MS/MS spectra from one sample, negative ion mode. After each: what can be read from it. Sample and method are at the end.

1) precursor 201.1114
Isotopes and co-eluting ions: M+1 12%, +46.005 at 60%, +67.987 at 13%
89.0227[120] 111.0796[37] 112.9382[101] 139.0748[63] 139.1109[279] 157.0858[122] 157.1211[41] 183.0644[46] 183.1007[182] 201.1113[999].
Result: Best ion formula, uncertain: C10H17O4-. (p = 0.69). It comes off at 4.0 min. Collision energy 25.
Annotated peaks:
201.1113: C10H17O4- (precursor)
183.1007: C10H15O3-
157.0858: C8H13O3-
139.1109: C9H15O-
139.0748: C8H11O2-

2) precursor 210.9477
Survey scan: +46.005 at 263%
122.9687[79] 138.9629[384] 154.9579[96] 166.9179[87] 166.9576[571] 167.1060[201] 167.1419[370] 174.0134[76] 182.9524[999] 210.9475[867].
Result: Reads as inorganic or metal-containing ion. (p = 0.80). It comes off at 4.0 min. Collision energy 25.

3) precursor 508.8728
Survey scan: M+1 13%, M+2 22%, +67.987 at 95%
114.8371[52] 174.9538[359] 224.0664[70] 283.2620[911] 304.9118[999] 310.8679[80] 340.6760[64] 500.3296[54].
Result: Reads as inorganic or metal-containing ion. This scan alone may not settle the call. (p = 0.78). It comes off at 4.0 min. Collision energy 25.

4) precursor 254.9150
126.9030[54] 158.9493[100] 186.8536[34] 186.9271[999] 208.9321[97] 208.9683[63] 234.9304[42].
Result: Reads as inorganic or metal-containing ion. (p = 0.80) The spectrum may be mixed. It comes off at 4.0 min. Collision energy 25.

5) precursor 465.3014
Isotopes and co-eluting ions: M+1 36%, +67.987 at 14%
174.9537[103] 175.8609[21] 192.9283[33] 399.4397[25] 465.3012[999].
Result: Best ion formula, uncertain: C27H45O4S-. It comes off at 4.0 min. Collision energy 25.

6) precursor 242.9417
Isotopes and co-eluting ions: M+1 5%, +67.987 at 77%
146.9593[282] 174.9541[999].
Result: Reads as inorganic or metal-containing ion. This scan alone may not settle the call. (p = 0.78). It comes off at 4.0 min. Collision energy 25.

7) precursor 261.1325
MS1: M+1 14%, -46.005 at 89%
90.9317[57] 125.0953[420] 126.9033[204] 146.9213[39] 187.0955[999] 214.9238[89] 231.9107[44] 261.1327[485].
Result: Best ion formula, uncertain: C12H21O6-. This scan alone may not settle the call. (p = 0.88). It comes off at 4.0 min. Collision energy 25.
Annotated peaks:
261.1327: C12H21O6- (precursor)
187.0955: C9H15O4-
125.0953: C8H13O-

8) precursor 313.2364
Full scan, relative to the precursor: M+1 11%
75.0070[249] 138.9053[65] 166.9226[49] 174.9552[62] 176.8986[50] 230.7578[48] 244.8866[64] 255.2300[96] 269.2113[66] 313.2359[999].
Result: Likely formula C18H34O4 ([M-H]-, ion C18H33O4-). It comes off at 4.0 min. Collision energy 25.

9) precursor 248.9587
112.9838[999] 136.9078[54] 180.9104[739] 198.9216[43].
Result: Reads as inorganic or metal-containing ion. (p = 0.80) The spectrum may be mixed. It comes off at 4.0 min. Collision energy 25.

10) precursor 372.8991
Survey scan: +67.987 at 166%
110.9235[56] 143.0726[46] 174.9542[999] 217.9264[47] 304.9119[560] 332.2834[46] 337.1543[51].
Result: Reads as inorganic or metal-containing ion. This scan alone may not settle the call. (p = 0.78). It comes off at 4.0 min. Collision energy 25.

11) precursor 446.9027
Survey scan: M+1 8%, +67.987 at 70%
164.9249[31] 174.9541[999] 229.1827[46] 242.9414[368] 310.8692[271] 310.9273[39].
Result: Reads as inorganic or metal-containing ion. (p = 0.80). It comes off at 4.0 min. Collision energy 25.

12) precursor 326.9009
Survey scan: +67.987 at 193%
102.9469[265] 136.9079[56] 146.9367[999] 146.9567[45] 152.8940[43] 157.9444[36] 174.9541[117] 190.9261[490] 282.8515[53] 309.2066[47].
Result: Reads as inorganic or metal-containing ion. (p = 0.80). It comes off at 4.0 min. Collision energy 25.

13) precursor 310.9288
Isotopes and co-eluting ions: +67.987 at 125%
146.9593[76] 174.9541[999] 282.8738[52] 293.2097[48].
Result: Reads as inorganic or metal-containing ion. (p = 0.80). It comes off at 4.0 min. Collision energy 25.

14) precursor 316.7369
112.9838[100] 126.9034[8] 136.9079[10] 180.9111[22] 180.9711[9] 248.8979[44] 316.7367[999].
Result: Reads as inorganic or metal-containing ion. (p = 0.80). It comes off at 4.0 min. Collision energy 25.

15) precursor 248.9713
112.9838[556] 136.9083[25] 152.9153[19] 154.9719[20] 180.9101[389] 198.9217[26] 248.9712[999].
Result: Reads as inorganic or metal-containing ion. This scan alone may not settle the call. (p = 0.78) The spectrum may be mixed. It comes off at 4.0 min. Collision energy 25.

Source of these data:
Species: Mus musculus
Instrument: Thermo Q Exactive Plus Orbitrap
Study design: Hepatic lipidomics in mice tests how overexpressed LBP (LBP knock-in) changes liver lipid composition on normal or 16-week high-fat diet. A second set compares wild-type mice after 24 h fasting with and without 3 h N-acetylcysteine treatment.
Material: liver
Method: negative mode, reversed phase C18
Genotype: wild type
Treatment: high-fat diet
Time: 16 weeks
Project: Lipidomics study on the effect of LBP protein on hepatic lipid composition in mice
